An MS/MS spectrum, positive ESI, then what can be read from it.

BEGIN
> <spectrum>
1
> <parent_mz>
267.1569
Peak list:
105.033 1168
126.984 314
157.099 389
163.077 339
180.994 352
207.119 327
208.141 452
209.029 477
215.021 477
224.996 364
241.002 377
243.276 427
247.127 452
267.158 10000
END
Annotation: Best ion formula, uncertain: C13H24NaO4+. The call may need more than this one scan. Retention time: 4.0 min.

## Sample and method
Species: Homo sapiens
Instrument: maXis
Preparation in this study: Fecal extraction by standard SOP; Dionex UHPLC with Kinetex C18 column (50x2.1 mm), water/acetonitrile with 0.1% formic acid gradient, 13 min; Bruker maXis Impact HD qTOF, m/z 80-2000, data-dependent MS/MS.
Sample metadata: material: feces
Dataset: Danone fermentation study
